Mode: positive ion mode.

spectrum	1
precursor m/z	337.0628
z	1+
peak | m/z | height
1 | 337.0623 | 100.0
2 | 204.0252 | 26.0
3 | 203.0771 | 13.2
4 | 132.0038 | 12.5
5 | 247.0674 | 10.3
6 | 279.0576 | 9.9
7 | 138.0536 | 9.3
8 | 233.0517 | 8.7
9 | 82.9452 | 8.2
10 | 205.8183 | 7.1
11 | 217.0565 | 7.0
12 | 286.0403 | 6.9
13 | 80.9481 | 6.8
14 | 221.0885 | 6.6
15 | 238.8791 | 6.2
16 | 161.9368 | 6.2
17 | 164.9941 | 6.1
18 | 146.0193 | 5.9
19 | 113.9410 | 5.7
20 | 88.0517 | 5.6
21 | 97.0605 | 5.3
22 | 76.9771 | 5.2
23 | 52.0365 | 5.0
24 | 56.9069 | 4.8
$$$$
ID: Formula candidates: C9H13N4O10+ 0.12. tR 338 s.

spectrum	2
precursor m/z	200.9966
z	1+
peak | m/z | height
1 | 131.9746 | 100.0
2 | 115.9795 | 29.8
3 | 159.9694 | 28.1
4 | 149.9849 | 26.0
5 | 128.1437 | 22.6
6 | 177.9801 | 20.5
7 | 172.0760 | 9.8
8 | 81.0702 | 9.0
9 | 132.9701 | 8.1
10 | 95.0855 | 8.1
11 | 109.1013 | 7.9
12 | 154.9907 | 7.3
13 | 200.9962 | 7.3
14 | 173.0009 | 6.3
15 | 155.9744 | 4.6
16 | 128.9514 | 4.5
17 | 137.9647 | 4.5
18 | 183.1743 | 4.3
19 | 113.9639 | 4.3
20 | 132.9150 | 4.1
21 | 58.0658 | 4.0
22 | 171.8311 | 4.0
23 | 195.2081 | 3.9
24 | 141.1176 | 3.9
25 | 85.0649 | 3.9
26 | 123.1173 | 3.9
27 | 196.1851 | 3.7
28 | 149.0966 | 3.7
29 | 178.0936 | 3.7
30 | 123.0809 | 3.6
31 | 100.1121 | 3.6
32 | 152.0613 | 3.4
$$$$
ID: Likely inorganic or metal-containing ion. (p = 0.80). tR 332 s.

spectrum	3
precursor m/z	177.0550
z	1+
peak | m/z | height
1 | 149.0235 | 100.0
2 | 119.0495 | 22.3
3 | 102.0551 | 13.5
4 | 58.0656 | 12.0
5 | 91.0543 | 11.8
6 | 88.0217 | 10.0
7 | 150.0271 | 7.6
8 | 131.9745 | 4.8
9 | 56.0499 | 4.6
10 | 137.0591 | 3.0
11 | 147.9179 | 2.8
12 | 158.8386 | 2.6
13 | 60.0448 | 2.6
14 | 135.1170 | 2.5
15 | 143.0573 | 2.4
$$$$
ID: Likely formula C10H8O3 ([M+H]+, ion C10H9O3+). A better scan would help confirm this. (p = 0.76). tR 332 s.
Possible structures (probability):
  9% 6H-[1,3]dioxolo[4,5-g]chromene, C1=Cc2cc3c(cc2OC1)OCO3 as [M+H]+
  6% Monoethyl phthalate, CCOC(=O)c1ccccc1C(=O)O as [M+H-H2O]+
  4% 6,7-dihydrocyclopenta[g][1,3]benzodioxol-8-one, O=C1CCc2ccc3c(c21)OCO3 as [M+H]+
  81% other
Annotated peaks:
  91.0543 C7H7+ (C3H2O3 lost)
  119.0495 C8H7O+ (C2H2O2 lost)
  149.0235 C8H5O3+ (C2H4 lost)

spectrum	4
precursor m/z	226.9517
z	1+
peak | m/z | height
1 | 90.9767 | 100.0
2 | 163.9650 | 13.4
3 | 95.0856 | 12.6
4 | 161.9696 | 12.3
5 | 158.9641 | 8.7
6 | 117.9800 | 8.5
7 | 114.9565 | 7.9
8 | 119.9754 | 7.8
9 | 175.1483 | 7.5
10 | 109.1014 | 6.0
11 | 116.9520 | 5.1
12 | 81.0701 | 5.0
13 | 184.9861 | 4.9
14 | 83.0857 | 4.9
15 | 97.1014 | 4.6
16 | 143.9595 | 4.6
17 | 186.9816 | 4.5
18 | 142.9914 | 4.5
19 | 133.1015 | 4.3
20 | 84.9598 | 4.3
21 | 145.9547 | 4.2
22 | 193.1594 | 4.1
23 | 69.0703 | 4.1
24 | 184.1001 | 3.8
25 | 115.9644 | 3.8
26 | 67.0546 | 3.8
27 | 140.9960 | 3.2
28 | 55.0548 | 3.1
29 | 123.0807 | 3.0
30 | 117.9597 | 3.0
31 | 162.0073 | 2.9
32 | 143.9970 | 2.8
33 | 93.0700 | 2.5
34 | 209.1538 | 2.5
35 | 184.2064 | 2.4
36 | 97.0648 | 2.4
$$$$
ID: Likely salt cluster ion: C3HO4F3Na3+. (p = 0.93). tR 327 s.

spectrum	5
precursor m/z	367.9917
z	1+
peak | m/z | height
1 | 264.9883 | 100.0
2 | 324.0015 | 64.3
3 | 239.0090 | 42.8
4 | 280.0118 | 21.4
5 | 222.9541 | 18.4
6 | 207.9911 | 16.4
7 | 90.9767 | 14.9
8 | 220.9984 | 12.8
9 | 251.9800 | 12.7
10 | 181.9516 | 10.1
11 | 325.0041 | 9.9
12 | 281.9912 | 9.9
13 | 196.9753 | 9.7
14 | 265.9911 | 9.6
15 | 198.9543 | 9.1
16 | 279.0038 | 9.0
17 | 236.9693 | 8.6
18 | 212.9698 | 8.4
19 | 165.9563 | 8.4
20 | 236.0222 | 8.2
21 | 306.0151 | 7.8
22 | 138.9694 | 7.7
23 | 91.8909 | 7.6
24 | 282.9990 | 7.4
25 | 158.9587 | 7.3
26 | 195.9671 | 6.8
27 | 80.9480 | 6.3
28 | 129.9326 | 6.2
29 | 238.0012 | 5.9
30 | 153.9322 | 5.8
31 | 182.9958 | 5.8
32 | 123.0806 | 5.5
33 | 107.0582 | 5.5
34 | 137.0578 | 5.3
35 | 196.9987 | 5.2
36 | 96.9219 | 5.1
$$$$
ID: Likely metal adduct ion. (p = 0.78). tR 338 s.

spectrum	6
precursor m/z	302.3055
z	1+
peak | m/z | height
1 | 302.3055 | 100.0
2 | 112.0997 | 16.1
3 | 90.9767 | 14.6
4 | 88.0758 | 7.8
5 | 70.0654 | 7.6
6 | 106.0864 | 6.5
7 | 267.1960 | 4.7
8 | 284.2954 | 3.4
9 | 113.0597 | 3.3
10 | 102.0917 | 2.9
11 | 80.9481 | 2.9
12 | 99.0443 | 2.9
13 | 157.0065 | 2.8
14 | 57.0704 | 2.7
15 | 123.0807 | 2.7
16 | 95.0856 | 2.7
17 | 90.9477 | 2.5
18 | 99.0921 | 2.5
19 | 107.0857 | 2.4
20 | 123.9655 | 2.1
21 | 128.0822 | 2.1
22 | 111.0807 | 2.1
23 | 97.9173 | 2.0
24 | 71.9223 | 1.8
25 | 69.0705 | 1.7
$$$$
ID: Composition C18H40NO2+; not identified further. tR 333 s.

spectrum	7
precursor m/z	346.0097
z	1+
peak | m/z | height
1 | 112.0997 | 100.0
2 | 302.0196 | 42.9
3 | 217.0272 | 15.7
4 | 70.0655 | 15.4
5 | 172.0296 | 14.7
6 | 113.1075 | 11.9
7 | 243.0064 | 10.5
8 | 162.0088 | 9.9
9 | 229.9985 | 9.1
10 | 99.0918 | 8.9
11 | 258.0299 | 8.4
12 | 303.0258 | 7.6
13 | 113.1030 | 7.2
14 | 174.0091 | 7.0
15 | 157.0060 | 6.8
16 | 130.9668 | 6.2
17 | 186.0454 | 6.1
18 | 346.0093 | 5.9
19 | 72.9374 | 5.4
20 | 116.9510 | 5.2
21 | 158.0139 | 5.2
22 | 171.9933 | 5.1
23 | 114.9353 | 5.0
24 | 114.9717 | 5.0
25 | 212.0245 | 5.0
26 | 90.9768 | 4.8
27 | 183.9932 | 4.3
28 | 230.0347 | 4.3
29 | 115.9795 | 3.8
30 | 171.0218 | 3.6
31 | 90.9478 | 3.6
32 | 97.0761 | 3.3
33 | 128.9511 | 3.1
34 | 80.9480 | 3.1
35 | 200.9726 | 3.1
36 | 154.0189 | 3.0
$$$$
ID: Precursor loses CO2 to 302.0196. Small ions: 113.1075 C6H13N2+, 99.0918 C5H11N2+, 70.0655 C4H8N+. Commonly read as 70.0655 (proline immonium), though other structures fit. tR 338 s.

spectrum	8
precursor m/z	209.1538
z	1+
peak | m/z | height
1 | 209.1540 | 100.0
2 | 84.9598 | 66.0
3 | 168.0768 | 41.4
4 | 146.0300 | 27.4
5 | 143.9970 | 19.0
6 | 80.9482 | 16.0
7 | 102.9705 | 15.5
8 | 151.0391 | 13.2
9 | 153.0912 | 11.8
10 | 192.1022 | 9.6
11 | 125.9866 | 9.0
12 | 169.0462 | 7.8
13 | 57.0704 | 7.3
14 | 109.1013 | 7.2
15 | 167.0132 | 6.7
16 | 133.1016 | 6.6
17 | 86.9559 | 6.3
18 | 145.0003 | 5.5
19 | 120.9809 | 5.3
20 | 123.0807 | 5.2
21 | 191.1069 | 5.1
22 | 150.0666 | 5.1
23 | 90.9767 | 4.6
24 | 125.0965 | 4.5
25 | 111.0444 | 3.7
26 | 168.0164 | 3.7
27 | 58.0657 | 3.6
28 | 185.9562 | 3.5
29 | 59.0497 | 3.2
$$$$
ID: Composition C13H21O2+; not identified further. A better scan would help confirm this. Some main peaks are unassigned, so the spectrum may be mixed. tR 323 s.

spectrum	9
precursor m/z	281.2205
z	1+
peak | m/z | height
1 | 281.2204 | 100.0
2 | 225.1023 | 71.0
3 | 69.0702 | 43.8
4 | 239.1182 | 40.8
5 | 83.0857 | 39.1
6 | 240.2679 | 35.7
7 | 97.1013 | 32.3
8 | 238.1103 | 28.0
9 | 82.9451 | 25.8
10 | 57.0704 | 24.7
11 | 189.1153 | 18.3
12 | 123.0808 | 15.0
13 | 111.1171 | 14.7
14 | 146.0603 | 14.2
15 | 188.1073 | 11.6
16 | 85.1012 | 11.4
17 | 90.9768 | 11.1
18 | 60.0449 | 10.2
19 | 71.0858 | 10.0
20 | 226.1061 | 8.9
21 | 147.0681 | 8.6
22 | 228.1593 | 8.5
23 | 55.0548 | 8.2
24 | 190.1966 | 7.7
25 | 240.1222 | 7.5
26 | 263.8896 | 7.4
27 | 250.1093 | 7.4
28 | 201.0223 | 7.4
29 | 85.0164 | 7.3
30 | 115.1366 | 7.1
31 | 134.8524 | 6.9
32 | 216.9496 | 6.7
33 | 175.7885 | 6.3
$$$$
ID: Best ion formula, uncertain: C14H30N2NaO2+. Another ion of the same compound would help confirm this. tR 328 s.

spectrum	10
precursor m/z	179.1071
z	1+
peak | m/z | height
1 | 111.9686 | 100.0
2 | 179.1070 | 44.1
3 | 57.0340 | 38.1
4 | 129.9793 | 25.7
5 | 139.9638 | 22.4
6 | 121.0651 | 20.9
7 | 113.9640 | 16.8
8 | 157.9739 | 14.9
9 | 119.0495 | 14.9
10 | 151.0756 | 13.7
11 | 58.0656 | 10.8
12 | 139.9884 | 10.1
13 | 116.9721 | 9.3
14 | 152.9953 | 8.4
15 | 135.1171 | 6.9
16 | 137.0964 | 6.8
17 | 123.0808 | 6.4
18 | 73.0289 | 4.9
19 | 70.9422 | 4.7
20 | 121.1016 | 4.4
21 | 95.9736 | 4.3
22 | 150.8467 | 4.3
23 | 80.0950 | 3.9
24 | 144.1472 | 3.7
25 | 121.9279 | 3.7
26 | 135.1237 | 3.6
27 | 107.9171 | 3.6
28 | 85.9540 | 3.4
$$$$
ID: Best ion formula, uncertain: C11H15O2+. Some main peaks are unassigned, so the spectrum may be mixed. tR 337 s.

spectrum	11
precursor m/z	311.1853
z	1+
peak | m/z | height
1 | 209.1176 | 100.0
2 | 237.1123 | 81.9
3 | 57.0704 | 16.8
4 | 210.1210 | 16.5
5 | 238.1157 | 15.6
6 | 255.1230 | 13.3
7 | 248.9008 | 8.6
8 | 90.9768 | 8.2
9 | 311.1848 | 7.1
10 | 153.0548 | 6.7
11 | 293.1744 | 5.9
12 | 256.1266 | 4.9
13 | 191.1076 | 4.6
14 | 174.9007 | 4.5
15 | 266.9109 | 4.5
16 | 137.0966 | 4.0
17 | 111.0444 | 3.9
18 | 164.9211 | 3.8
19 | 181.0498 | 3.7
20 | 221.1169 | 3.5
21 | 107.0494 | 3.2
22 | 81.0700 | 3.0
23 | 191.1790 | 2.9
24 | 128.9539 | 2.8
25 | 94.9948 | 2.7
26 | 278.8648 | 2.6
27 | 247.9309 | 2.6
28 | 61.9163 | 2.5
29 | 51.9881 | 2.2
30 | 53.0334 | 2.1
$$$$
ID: Likely formula C17H26O5 ([M+H]+, ion C17H27O5+). (p = 0.80). tR 335 s.
Annotated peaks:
  57.0704 C4H9+
  153.0548 C8H9O3+ (C9H18O2 lost)
  191.1076 C12H15O2+ (C5H12O3 lost)
  209.1176 C12H17O3+ (C5H10O2 lost)
  237.1123 C13H17O4+ (C4H10O lost)
  255.1230 C13H19O5+ (C4H8 lost)
  293.1744 C17H25O4+ (H2O lost)
  311.1848 C17H27O5+ precursor

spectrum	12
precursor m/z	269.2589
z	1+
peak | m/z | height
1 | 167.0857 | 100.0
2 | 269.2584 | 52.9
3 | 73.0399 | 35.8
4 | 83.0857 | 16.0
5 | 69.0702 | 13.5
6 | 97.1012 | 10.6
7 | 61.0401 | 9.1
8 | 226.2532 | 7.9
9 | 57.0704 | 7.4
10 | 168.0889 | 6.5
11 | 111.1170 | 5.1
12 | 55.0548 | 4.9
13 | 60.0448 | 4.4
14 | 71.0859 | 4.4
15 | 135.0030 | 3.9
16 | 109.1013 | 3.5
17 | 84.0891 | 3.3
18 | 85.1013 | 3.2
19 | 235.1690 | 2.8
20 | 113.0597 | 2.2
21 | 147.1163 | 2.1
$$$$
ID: Best ion formula, uncertain: C16H33N2O+. A better scan would help confirm this. tR 327 s.

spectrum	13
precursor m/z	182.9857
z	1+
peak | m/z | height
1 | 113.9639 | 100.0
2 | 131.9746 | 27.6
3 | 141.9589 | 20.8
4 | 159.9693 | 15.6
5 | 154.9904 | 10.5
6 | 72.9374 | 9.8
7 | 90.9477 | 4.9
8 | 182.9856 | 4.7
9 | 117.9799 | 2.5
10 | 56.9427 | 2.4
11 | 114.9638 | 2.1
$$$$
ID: Likely inorganic or metal-containing ion. (p = 0.80). tR 333 s.

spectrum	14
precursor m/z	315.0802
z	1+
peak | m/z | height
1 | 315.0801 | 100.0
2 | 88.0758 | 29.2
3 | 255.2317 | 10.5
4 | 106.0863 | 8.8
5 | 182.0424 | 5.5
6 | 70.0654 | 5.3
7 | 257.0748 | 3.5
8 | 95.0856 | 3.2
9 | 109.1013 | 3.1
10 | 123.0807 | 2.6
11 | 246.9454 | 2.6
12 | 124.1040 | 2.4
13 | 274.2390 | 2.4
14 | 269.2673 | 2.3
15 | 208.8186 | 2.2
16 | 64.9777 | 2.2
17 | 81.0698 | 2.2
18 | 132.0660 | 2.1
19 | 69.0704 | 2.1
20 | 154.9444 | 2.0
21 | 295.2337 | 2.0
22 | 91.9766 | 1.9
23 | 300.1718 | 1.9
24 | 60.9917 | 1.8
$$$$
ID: [M+Na]+ of C10H16N2O8, probably EDTA, O=C(O)CN(CCN(CC(=O)O)CC(=O)O)CC(=O)O. Class: Carboxylic acids and derivatives. (p = 0.78). tR 331 s.
Possible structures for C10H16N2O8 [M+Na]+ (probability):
  78% EDTA, O=C(O)CN(CCN(CC(=O)O)CC(=O)O)CC(=O)O
  6% O=CC(O)N(CCN(CC(=O)O)CC(=O)O)CC(=O)O
  4% C=C(OO)N(CCN(CC(=O)O)CC(=O)O)C(=C)OO
  12% other
Annotated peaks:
  60.9917 CHO3+
  69.0704 C5H9+
  70.0654 C4H8N+
  81.0698 C6H9+
  88.0758 C4H10NO+
  95.0856 C7H11+
  106.0863 C4H12NO2+
  109.1013 C8H13+
  123.0807 C8H11O+ (C2H5N2NaO7 lost)
  132.0660 C5H10NO3+ (C5H6NNaO5 lost)
  182.0424 C6H9NNaO4+ (C4H7NO4 lost)
  257.0748 C8H14N2NaO6+ (C2H2O2 lost)
  315.0801 C10H16N2NaO8+ precursor

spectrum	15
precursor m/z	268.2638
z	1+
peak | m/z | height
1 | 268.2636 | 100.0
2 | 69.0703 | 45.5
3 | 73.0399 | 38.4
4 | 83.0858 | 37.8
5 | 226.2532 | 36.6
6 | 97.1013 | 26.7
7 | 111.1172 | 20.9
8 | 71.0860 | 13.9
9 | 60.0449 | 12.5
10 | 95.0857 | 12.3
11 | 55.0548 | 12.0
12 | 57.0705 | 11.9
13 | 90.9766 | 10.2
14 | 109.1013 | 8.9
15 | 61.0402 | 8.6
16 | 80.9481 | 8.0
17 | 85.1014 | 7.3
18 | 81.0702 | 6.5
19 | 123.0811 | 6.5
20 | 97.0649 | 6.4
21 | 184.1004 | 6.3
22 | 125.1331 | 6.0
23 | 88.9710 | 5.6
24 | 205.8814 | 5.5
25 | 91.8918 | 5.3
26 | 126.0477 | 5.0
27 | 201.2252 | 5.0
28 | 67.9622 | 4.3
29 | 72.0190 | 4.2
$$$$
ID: Best ion formula, uncertain: C17H34NO+. The call may need more than this one scan. (p = 0.64). tR 334 s.
Possible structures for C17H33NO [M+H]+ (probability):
  20% N-[(E)-pentadec-2-enyl]acetamide, CCCCCCCCCCCCC=CCNC(C)=O
  80% other
Annotated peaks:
  55.0548 C4H7+
  57.0705 C4H9+
  60.0449 C2H6NO+
  69.0703 C5H9+ (C12H25NO lost)
  71.0860 C5H11+ (C12H23NO lost)
  81.0702 C6H9+ (C11H25NO lost)
  83.0858 C6H11+ (C11H23NO lost)
  85.1014 C6H13+ (C11H21NO lost)
  95.0857 C7H11+ (C10H23NO lost)
  97.0649 C6H9O+ (C11H25N lost)
  97.1013 C7H13+ (C10H21NO lost)
  109.1013 C8H13+ (C9H21NO lost)
  111.1172 C8H15+ (C9H19NO lost)
  123.0811 C8H11O+ (C9H23N lost)
  125.1331 C9H17+ (C8H17NO lost)
  226.2532 C15H32N+ (C2H2O lost)
  268.2636 C17H34NO+ precursor

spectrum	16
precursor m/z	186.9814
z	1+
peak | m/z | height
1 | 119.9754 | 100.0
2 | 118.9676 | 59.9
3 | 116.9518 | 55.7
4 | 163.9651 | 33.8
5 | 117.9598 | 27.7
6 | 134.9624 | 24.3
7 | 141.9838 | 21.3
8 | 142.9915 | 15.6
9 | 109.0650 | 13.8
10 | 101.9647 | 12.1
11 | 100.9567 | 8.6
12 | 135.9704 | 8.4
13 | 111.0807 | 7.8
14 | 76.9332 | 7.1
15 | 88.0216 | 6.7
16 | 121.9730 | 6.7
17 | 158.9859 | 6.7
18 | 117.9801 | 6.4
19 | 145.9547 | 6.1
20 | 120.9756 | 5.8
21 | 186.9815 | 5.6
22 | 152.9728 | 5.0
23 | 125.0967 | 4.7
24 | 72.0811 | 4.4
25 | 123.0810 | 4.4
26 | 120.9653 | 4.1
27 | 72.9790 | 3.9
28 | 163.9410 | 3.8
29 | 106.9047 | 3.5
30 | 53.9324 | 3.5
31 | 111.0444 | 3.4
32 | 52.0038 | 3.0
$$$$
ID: Likely inorganic or metal-containing ion. (p = 0.80). tR 331 s.

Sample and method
Organism or sample type: Rattus norvegicus
Acquired on: Q Exactive
Sample: sex: female
Study: Nicotine Feeding Response Metabolomics
